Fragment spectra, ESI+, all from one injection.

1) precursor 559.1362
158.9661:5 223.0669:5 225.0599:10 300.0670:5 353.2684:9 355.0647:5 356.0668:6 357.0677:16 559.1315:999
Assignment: Likely siloxane background ion. This scan alone may not settle the call. RT 42.5 min.

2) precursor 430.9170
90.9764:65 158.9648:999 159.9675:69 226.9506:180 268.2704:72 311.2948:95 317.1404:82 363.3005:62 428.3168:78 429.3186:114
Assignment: Likely inorganic or metal-containing ion. RT 42.5 min.

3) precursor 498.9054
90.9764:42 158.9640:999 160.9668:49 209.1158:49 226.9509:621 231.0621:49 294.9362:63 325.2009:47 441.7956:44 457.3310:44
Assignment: Likely inorganic or metal-containing ion. RT 42.5 min.

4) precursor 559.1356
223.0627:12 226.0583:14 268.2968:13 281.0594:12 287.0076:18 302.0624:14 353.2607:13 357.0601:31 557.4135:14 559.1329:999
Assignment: Likely siloxane background ion. This scan alone may not settle the call. RT 42.5 min.

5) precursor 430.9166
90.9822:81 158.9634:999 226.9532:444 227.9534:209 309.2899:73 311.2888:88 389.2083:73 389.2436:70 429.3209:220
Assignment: Likely inorganic or metal-containing ion. RT 42.5 min.

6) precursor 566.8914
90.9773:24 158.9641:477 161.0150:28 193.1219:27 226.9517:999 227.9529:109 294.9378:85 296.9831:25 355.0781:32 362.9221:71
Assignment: Likely inorganic or metal-containing ion. RT 42.5 min.

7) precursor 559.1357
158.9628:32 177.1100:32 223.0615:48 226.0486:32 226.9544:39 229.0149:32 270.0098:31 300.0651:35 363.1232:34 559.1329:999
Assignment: Likely siloxane background ion. This scan alone may not settle the call. RT 42.5 min.

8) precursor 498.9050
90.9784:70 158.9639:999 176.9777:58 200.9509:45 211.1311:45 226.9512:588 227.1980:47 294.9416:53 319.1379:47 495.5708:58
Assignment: Likely inorganic or metal-containing ion. RT 42.5 min.

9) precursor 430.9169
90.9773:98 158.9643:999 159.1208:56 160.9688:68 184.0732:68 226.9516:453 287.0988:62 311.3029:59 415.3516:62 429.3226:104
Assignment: Likely inorganic or metal-containing ion. RT 42.5 min.

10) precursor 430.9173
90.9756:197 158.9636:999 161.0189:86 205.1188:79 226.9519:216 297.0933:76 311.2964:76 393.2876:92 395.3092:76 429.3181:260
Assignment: Likely inorganic or metal-containing ion. RT 42.5 min.

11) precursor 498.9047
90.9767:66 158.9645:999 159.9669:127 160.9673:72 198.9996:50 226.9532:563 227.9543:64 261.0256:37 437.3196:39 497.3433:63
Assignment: Likely inorganic or metal-containing ion. RT 42.5 min.

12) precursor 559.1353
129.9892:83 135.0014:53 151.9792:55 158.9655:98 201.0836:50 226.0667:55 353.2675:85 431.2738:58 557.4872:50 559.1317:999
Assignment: Likely siloxane background ion. This scan alone may not settle the call. RT 42.5 min.

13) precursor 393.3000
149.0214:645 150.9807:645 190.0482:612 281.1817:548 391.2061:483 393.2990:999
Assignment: Tentative composition C22H42NaO4+. RT 42.6 min.

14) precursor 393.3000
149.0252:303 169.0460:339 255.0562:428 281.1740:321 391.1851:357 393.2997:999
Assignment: Tentative composition C22H42NaO4+. RT 42.6 min.

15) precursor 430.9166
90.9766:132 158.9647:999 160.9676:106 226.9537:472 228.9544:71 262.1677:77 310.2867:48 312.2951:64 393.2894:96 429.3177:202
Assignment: Likely inorganic or metal-containing ion. RT 42.6 min.

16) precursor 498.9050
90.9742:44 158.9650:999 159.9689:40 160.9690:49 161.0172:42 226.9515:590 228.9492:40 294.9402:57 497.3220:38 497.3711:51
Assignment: Likely inorganic or metal-containing ion. RT 42.6 min.

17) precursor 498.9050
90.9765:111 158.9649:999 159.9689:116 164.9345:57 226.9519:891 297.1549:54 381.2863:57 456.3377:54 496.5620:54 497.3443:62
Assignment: Likely inorganic or metal-containing ion. RT 42.6 min.

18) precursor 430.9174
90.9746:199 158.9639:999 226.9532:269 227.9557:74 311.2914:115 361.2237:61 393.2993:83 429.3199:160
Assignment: Likely inorganic or metal-containing ion. RT 42.6 min.

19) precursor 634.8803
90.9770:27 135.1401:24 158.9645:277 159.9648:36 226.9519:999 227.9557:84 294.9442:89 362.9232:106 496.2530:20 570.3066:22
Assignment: Likely inorganic or metal-containing ion. RT 42.6 min.

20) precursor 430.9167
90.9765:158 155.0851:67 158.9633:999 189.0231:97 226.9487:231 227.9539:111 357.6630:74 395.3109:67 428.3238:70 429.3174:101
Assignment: Likely inorganic or metal-containing ion. RT 42.7 min.

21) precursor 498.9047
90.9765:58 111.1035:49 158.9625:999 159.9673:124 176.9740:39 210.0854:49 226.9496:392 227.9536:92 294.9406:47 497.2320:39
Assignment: Likely inorganic or metal-containing ion. RT 42.7 min.

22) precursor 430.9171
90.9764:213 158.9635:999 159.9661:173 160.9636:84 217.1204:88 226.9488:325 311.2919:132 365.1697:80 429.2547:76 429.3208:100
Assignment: Likely inorganic or metal-containing ion. RT 42.7 min.

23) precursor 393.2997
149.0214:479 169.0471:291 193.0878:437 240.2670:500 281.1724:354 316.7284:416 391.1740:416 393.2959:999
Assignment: Tentative composition C22H42NaO4+. RT 42.7 min.

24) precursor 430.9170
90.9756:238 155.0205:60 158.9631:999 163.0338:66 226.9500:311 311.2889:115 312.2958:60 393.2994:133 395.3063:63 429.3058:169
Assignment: Likely inorganic or metal-containing ion. RT 42.7 min.

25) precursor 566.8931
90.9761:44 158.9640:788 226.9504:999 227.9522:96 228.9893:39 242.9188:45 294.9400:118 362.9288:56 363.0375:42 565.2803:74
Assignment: Likely inorganic or metal-containing ion. RT 42.7 min.

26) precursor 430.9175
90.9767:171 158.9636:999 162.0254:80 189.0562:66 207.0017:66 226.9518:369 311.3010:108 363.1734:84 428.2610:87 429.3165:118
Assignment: Likely inorganic or metal-containing ion. RT 42.7 min.

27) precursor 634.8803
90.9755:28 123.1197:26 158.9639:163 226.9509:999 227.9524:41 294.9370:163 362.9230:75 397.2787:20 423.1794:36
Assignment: Likely inorganic or metal-containing ion. RT 42.7 min.

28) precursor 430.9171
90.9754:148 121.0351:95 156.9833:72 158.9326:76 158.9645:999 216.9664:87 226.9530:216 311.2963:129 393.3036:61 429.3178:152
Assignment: Likely inorganic or metal-containing ion. RT 42.7 min.

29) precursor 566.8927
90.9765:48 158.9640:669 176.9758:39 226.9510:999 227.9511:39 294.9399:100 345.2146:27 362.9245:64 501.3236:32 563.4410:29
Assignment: Likely inorganic or metal-containing ion. RT 42.8 min.

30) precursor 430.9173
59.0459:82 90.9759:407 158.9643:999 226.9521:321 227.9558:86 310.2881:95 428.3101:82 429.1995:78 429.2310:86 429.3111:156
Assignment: Likely inorganic or metal-containing ion. RT 42.8 min.

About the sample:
Sample origin: Pseudomonas aeruginosa
MS platform: maXis
Preparation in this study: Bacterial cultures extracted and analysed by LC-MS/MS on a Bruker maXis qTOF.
Treatment: pyocyanin
Strain: PAO1 phzF2 transposon mutant
Genotype: phzF2 transposon insertion mutant
Dataset: Paeruginosa PAO1 - PhzF2 metabolomics
Repository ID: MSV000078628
